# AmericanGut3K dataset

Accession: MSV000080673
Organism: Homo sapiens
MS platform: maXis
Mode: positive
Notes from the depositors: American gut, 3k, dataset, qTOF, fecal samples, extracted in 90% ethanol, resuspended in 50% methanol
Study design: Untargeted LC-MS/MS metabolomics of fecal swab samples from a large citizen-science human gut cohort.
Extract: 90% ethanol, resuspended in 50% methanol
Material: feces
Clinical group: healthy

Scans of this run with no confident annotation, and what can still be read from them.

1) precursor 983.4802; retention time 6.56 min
[983.4849,100] = C47H76NaO20+ precursor;[981.5078,32];[923.4633,16];[981.6321,16];[743.4003,13];[683.3762,11] = C37H56NaO10+;[924.4642,9];[979.4922,8];[145.1010,6] = C11H13+;[804.4166,6] = C39H64O17+•;[921.4765,6] = C46H74NaO17+ (CH2O3 lost);[803.4191,5] = C41H64NaO14+ (C6H12O6 lost);[863.4552,5] = C40H72NaO18+ (C7H4O2 lost);[980.5037,5];[741.4221,4];[185.1283,4];[864.4352,4];[684.3820,4];[742.4184,4];[623.3396,3];[563.3270,3] = C24H51O14+;[801.4380,3];[213.1684,3];[503.3100,3] = C31H44NaO4+;[119.0820,3];[744.4135,3];[133.0860,3];[187.1516,3];[211.1369,3];[199.1502,3];[467.2847,3] = C22H43O10+;[561.3643,3] = C29H53O10+;[563.3669,3] = C34H52NaO5+;[681.3945,3] = C38H58NaO9+;[922.4558,3];[157.1035,3]
Ion formula probably C47H76NaO20+. A better scan would help confirm this.

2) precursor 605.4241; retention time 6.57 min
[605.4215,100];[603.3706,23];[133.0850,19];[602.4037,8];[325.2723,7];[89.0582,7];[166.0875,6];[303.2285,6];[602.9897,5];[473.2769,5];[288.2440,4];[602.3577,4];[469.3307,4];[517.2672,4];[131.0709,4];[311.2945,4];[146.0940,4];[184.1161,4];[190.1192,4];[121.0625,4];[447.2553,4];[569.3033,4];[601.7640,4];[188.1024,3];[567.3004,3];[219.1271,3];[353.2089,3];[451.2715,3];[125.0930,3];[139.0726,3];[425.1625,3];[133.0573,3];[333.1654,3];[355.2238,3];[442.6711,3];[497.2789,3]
Ion formula probably C30H62NaO10+. A better scan would help confirm this.

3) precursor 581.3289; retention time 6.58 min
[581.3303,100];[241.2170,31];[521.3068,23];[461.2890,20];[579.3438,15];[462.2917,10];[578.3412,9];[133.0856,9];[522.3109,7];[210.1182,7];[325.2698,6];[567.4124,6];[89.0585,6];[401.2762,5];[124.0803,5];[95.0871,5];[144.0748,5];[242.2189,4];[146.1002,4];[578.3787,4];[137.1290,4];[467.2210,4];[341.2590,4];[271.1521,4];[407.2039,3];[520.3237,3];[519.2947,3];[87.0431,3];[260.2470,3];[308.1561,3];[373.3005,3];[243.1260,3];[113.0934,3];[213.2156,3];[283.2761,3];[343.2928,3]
Ion formula probably C31H49O10+. A better scan would help confirm this.

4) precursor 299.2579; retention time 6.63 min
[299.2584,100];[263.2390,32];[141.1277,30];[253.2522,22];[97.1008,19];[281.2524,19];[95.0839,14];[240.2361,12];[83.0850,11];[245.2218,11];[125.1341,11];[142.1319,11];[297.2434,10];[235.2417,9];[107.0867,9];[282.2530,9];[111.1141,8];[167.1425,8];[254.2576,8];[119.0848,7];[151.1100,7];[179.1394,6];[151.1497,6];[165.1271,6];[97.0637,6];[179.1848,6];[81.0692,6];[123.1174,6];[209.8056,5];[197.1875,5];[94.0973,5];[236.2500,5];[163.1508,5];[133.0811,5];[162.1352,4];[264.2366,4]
The ion is C18H35O3+. A better scan would help confirm this.

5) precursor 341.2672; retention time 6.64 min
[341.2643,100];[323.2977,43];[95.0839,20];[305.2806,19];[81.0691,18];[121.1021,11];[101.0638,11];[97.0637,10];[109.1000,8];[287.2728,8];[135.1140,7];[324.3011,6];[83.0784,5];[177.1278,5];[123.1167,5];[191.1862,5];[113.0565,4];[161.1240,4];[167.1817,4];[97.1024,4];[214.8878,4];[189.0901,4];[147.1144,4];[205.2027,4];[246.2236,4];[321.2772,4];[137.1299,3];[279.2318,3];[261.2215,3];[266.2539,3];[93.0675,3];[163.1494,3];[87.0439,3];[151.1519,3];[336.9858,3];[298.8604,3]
Small ions: 123.1167 C9H15+, 87.0439 C4H7O2+, 81.0691 C6H9+.

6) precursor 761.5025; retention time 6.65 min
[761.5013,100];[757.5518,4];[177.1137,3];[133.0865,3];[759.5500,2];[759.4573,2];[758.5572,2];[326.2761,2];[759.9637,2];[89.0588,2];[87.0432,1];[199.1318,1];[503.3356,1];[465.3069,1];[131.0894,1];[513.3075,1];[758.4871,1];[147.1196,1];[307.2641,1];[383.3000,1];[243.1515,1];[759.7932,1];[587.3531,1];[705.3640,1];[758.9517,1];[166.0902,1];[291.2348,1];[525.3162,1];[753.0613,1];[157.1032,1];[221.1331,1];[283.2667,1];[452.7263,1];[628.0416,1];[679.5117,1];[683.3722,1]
Ion formula probably C40H73O13+. A better scan would help confirm this.

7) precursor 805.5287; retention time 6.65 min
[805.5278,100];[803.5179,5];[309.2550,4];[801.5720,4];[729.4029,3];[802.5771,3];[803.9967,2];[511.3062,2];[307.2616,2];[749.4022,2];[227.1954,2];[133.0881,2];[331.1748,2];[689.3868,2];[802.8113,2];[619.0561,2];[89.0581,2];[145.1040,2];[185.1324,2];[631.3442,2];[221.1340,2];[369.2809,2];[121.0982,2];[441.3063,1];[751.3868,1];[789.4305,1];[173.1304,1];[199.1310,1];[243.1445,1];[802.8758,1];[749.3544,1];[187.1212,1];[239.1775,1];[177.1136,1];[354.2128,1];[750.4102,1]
Ion formula probably C42H77O14+.

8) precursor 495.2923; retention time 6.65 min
[495.2940,100] = C25H44NaO8+ precursor;[375.2507,24];[435.2757,18] = C25H39O6+ (H5NaO2 lost);[493.3111,5];[435.2154,4];[85.1006,4] = C6H13+;[95.0835,4];[376.2560,4];[436.2752,4];[81.0691,3] = C6H9+;[433.2939,3] = C24H42NaO5+ (CH2O3 lost);[123.1191,3];[373.2646,3];[149.1354,3];[259.2441,3];[166.0848,2];[258.2352,2];[121.0995,2];[253.0999,2];[311.2066,2] = C14H31O7+ (C11H13NaO lost);[436.2368,2];[295.1745,2] = C13H27O7+;[433.4126,2];[469.8790,2];[233.2445,2];[315.2301,2] = C19H32NaO2+ (C6H12O6 lost);[106.0770,2];[239.1510,2];[193.0147,2];[373.2361,2];[284.1840,2];[205.1986,2];[280.1904,2];[434.2931,2];[91.0500,2];[135.1196,2]
Ion formula probably C25H44NaO8+. A better scan would help confirm this.

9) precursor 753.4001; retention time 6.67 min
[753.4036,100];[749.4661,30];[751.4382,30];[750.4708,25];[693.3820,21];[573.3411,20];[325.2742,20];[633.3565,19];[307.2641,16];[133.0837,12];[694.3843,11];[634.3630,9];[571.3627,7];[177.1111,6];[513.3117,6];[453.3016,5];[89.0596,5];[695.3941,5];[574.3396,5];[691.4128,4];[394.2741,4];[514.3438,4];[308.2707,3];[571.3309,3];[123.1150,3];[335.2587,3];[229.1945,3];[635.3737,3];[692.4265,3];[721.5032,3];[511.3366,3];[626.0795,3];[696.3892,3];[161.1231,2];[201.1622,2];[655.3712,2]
Small ions: 89.0596 C4H9O2+. Commonly read as 89.0596 (polyethylene glycol unit), though other structures fit.

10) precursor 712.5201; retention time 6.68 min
[712.5198,100] = C36H74NO12+ precursor;[325.2752,98] = C23H35N+•;[307.2634,72] = C20H35O2+;[199.1322,24] = C11H19O3+;[133.0859,23];[89.0593,16] = C4H9O2+;[177.1151,16];[709.4424,14];[678.4894,14];[273.2188,13];[326.2773,13];[227.1987,13] = C14H27O2+;[709.4058,13];[183.1382,11] = C11H19O2+;[308.2710,10];[710.7813,10];[677.4655,10];[710.3848,9];[547.3239,8];[653.4465,8] = C33H65O12+ (C3H9N lost);[711.0180,8];[143.0787,8];[134.0933,8];[263.2357,8] = C18H31O+;[229.1379,8];[418.7394,7];[710.4338,7];[284.2712,6];[85.1012,6] = C6H13+;[117.0922,6];[709.1202,6];[323.2659,6];[356.2720,6];[397.2426,6] = C18H37O9+;[351.2940,5];[651.2864,5]
Ion formula probably C36H74NO12+.

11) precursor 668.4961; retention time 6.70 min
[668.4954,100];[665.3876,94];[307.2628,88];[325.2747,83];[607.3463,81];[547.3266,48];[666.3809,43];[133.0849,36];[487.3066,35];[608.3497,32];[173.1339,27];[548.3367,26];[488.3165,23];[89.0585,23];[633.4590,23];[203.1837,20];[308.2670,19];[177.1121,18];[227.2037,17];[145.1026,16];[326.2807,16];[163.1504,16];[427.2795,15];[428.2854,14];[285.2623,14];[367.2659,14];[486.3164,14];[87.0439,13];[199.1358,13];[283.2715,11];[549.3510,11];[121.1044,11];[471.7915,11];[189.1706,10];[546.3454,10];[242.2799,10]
Ion formula probably C34H70NO11+. This spectrum alone may not be enough to confirm it.

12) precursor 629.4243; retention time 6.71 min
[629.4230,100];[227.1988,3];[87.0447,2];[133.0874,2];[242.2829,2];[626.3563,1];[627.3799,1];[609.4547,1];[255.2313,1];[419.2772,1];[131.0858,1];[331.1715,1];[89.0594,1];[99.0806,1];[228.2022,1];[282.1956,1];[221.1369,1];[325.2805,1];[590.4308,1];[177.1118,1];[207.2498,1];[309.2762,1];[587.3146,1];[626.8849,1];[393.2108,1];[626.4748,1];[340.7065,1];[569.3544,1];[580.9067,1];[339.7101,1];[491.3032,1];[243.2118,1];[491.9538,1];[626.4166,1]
Ion formula probably C34H61O10+.

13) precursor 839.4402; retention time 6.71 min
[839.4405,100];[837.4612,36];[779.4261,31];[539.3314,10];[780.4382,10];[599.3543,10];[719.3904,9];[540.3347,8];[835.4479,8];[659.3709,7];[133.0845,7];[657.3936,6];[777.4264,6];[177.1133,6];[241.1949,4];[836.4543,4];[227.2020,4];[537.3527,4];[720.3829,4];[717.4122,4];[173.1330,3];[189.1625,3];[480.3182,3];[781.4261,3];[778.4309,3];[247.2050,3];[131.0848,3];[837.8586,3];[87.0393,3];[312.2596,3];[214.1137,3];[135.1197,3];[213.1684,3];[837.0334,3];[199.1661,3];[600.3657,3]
Ion formula probably C41H68NaO16+. A better scan would help confirm this.

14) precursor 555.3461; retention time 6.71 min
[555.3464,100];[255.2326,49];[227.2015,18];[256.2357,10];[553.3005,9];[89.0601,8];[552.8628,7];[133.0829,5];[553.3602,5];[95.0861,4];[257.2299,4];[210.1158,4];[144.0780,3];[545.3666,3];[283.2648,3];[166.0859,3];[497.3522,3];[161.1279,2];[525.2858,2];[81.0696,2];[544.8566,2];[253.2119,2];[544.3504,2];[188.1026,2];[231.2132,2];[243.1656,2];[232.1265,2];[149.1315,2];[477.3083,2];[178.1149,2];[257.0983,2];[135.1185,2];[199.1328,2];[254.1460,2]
Small ions: 95.0861 C7H11+, 89.0601 C4H9O2+. Commonly read as 89.0601 (polyethylene glycol unit), though other structures fit.

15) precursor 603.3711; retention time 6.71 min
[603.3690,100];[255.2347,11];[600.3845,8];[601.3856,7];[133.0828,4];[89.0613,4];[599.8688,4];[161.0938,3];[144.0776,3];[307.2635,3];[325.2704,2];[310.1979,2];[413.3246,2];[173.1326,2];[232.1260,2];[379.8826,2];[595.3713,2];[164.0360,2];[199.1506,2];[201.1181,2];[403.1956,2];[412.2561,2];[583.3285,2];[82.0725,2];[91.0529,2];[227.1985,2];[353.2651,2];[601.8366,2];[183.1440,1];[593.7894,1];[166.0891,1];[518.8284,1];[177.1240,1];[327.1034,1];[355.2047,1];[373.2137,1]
Ion formula probably C29H56NaO11+. This ion alone may not settle the call.

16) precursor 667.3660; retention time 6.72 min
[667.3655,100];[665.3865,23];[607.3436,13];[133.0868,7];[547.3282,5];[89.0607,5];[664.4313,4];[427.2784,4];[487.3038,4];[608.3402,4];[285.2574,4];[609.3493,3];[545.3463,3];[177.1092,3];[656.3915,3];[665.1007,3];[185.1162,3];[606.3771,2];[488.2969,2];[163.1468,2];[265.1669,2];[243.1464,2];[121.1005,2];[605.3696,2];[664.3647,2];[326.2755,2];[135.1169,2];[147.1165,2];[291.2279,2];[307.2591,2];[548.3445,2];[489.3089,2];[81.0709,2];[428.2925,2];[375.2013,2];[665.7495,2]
Losses from the precursor: C2H4O2 to 607.3436, C6H12O6 to 487.3038. Small ions: 147.1165 C11H15+, 135.1169 C10H15+, 121.1005 C9H13+.
